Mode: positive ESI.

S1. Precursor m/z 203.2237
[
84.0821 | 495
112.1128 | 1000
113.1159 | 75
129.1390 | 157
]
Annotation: Composition C10H27N4+; not identified further. This scan alone may not settle the call. Some main peaks are unassigned, so the spectrum may be mixed. tR 0.2 min.

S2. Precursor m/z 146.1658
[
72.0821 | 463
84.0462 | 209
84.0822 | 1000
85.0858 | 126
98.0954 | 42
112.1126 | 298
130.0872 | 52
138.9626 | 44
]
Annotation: Composition C7H20N3+; not identified further. This scan alone may not settle the call. Some main peaks are unassigned, so the spectrum may be mixed. tR 0.2 min.

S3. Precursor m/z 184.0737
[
86.0974 | 193 [C5H12N+ (loss of H3PO4)]
91.0546 | 394
92.0606 | 60
95.0499 | 169
96.0539 | 81
98.9853 | 719 [H4O4P+ (loss of C5H11N)]
104.1085 | 107 [C5H14NO+ choline]
105.0473 | 48
107.0488 | 58
119.0491 | 232
123.0447 | 145
124.9998 | 1000 [C2H6O4P+ (loss of C3H9N)]
126.0039 | 53
126.0919 | 57
136.0750 | 321
147.0434 | 50
166.0655 | 50
184.0736 | 212 [C5H15NO4P+ (precursor)]
]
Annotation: Likely Phosphocholine, C[N+](C)(C)CCOP(=O)([O-])O (C5H15NO4P, [M]+). tR 0.3 min.
Candidates for C5H14NO4P [M]+, with the chance of each: Phosphocholine, C[N+](C)(C)CCOP(=O)([O-])O 0.89 | something else 0.11

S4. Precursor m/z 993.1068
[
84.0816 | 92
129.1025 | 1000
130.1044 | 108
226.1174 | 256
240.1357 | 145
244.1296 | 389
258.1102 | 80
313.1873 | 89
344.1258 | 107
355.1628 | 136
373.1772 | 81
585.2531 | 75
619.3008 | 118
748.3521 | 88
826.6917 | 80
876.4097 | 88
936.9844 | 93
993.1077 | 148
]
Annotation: Low-mass fragments fit 84.0816 C5H10N+. Formula: undetermined. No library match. tR 2.9 min.

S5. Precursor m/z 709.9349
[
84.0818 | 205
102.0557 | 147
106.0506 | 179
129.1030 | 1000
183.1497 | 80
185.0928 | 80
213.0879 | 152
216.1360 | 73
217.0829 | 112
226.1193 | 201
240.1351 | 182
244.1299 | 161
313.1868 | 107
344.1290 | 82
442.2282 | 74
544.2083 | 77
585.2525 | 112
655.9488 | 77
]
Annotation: Low-mass fragments fit 106.0506 C3H8NO3+, 102.0557 C4H8NO2+, 84.0818 C5H10N+. Formula: undetermined. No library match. tR 3.0 min.

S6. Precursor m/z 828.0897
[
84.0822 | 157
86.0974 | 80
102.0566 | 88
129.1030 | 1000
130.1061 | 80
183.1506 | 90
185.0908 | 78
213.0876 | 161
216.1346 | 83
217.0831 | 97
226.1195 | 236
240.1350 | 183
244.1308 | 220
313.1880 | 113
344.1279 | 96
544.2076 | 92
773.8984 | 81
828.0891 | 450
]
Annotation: Low-mass fragments fit 86.0974 C5H12N+. Formula: undetermined. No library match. tR 3.0 min.

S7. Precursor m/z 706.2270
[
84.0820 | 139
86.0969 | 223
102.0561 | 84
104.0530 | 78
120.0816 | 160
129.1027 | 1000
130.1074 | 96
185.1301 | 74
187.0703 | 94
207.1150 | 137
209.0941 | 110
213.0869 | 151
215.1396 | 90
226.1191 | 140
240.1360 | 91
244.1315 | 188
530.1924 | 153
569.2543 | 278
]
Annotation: Tentative formulas, best first: C33H38F2N3O10S+ (score 0.81, explains 96%). If right, neutral C33H37F2N3O10S, [M+H]+. If C33H38F2N3O10S+: main product ions: 215.1396 C10H19N2O3+, 187.0703 C8H12FN2S+, 185.1301 C9H17N2O2+, 104.0530 C4H10NS+, 102.0561 C4H8NO2+, 86.0969 C5H12N+, 84.0820 C5H10N+. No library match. tR 3.0 min.

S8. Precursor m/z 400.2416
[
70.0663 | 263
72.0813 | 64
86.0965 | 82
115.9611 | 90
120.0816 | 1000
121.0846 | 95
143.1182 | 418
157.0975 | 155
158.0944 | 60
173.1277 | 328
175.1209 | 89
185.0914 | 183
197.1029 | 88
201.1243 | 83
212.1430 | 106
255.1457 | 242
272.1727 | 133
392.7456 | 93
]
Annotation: Low-mass fragments fit 86.0965 C5H12N+, 72.0813 C4H10N+, 70.0663 C4H8N+. Formula: undetermined. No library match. tR 3.2 min.

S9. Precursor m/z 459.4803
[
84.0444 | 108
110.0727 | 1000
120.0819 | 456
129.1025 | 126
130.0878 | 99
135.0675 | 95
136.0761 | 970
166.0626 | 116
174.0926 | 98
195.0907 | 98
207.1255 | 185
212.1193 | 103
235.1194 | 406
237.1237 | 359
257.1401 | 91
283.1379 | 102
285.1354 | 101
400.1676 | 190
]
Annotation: Low-mass fragments fit 130.0878 C6H12NO2+, 84.0444 C4H6NO+. Formula: undetermined. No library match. tR 3.3 min.

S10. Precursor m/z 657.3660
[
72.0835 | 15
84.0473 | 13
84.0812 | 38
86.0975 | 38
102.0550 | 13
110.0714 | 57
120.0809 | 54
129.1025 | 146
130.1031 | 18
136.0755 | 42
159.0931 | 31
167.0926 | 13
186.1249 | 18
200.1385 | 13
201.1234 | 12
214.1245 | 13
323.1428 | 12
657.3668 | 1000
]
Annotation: Low-mass fragments fit 110.0714 C5H8N3+, 102.0550 C4H8NO2+, 86.0975 C5H12N+, 84.0812 C5H10N+. Formula: undetermined. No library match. tR 3.4 min.

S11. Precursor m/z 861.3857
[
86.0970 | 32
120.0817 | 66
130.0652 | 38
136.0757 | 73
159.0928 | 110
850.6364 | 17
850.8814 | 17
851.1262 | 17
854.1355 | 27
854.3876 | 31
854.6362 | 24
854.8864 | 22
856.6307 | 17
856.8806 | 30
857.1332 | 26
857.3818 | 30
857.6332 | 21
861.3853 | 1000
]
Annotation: Low-mass fragments fit 159.0928 C10H11N2+, 130.0652 C9H8N+, 86.0970 C5H12N+. Formula: undetermined. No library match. tR 3.5 min.

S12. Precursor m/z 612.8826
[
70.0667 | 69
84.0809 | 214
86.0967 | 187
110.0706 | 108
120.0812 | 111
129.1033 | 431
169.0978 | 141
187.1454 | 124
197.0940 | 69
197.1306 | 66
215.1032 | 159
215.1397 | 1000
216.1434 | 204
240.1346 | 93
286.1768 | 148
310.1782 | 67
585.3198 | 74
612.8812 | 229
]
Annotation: Low-mass fragments fit 86.0967 C5H12N+, 84.0809 C5H10N+. Formula: undetermined. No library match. tR 3.6 min.

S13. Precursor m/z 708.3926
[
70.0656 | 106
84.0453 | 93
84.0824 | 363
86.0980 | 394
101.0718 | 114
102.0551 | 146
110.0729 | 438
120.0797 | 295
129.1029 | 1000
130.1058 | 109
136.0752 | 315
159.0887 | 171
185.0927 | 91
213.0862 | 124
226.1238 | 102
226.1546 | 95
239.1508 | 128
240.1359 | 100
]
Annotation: Low-mass fragments fit 102.0551 C4H8NO2+, 101.0718 C4H9N2O+, 84.0453 C4H6NO+, 70.0656 C4H8N+. Formula: undetermined. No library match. tR 3.8 min.

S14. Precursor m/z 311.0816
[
92.0503 | 87 [C6H6N+]
108.0452 | 355 [C6H6NO+]
127.0496 | 35
154.0620 | 109 [C6H8N3O2+]
155.0689 | 69
156.0119 | 380 [C6H6NO2S+]
156.0775 | 1000 [C6H10N3O2+]
157.0480 | 38
157.0793 | 78
173.0587 | 97
218.0239 | 96 [C6H8N3O4S+ (loss of C6H7N)]
230.0809 | 44
245.1037 | 138 [C12H13N4O2+ (loss of H2O2S)]
311.0812 | 182 [C12H15N4O4S+ (precursor)]
]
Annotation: Likely Sulfadimethoxine, COc1cc(NS(=O)(=O)c2ccc(N)cc2)nc(OC)n1 (C12H14N4O4S, [M+H]+). tR 3.8 min.
Candidates for C12H14N4O4S [M+H]+, with the chance of each: Sulfadimethoxine, COc1cc(NS(=O)(=O)c2ccc(N)cc2)nc(OC)n1 0.79 | sulphamoprine, COc1cc(OC)nc(NS(=O)(=O)c2ccc(N)cc2)n1 0.09 | Sulfadoxine, COc1ncnc(NS(=O)(=O)c2ccc(N)cc2)c1OC 0.05 | something else 0.07

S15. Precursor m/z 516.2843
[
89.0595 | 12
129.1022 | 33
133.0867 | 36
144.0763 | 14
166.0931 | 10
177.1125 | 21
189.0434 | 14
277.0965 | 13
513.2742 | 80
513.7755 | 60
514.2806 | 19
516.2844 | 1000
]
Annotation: Low-mass fragments fit 133.0867 C6H13O3+, 89.0595 C4H9O2+. Formula: undetermined. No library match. tR 3.8 min.

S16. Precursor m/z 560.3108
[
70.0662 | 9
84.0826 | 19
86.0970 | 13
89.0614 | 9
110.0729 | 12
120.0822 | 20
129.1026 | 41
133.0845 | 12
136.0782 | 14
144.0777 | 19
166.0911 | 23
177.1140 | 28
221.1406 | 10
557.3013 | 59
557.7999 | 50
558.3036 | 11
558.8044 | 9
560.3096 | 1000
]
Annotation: Low-mass fragments fit 86.0970 C5H12N+, 70.0662 C4H8N+. Formula: undetermined. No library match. tR 3.9 min.

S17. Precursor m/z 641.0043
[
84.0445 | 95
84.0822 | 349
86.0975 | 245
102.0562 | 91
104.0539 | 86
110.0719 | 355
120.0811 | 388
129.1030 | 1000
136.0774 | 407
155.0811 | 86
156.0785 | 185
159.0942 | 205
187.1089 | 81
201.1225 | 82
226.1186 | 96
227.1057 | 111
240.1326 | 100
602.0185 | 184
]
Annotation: Low-mass fragments fit 102.0562 C4H8NO2+, 86.0975 C5H12N+, 84.0445 C4H6NO+. Formula: undetermined. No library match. tR 3.9 min.

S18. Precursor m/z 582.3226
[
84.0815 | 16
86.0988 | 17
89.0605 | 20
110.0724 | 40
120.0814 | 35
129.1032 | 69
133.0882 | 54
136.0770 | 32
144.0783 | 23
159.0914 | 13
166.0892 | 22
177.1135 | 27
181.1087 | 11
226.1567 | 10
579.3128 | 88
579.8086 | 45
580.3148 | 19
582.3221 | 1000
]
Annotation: Low-mass fragments fit 89.0605 C4H9O2+, 84.0815 C5H10N+. Formula: undetermined. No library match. tR 3.9 min.

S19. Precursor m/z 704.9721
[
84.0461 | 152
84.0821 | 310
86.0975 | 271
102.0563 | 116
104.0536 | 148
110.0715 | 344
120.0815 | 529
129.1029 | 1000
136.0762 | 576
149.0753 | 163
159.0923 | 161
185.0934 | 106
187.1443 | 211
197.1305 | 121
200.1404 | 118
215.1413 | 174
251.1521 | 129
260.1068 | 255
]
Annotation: Low-mass fragments fit 159.0923 C10H11N2+, 110.0715 C5H8N3+, 102.0563 C4H8NO2+, 86.0975 C5H12N+. Formula: undetermined. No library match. tR 4.0 min.

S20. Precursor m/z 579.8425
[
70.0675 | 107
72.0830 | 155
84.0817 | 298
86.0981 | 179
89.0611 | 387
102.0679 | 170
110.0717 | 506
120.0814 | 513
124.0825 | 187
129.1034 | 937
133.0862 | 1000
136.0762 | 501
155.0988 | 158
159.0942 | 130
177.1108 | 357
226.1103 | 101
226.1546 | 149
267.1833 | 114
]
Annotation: Low-mass fragments fit 110.0717 C5H8N3+, 84.0817 C5H10N+. Formula: undetermined. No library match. tR 4.0 min.

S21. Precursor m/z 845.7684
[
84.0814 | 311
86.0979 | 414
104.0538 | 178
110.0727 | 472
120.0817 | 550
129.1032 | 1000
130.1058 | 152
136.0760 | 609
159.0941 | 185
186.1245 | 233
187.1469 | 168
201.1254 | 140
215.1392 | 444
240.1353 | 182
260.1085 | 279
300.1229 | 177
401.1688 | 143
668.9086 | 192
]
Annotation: Low-mass fragments fit 84.0814 C5H10N+. Formula: undetermined. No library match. tR 4.0 min.

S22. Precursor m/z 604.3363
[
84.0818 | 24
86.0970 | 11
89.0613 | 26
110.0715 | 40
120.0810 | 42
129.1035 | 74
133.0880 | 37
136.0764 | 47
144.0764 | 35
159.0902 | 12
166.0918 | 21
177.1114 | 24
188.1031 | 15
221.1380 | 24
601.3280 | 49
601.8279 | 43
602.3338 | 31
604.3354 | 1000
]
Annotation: Low-mass fragments fit 110.0715 C5H8N3+, 86.0970 C5H12N+, 84.0818 C5H10N+. Formula: undetermined. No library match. tR 4.0 min.

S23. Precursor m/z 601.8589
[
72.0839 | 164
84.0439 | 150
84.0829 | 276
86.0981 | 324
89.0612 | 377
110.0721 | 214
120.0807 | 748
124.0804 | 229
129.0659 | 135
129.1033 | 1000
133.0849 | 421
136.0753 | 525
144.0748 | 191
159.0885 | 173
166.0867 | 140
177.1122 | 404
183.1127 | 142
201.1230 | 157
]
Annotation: Low-mass fragments fit 129.0659 C5H9N2O2+. Formula: undetermined. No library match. tR 4.0 min.

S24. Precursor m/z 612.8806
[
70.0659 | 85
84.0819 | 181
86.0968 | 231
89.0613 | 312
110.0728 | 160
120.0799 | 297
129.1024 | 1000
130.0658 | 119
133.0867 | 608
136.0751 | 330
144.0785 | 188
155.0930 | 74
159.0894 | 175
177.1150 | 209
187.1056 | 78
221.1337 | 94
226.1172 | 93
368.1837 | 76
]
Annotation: Low-mass fragments fit 155.0930 C6H11N4O+, 133.0867 C6H13O3+, 130.0658 C9H8N+, 86.0968 C5H12N+, 84.0819 C5H10N+, 70.0659 C4H8N+. Formula: undetermined. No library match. tR 4.0 min.

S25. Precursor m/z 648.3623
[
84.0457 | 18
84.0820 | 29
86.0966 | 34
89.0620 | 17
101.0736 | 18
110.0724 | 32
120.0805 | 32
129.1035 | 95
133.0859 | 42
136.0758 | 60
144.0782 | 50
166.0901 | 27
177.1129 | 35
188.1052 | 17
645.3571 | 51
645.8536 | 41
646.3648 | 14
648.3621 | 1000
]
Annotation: Low-mass fragments fit 86.0966 C5H12N+, 84.0820 C5H10N+, 84.0457 C4H6NO+. Formula: undetermined. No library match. tR 4.0 min.

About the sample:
Sample origin: Homo sapiens
Instrument: impact
Run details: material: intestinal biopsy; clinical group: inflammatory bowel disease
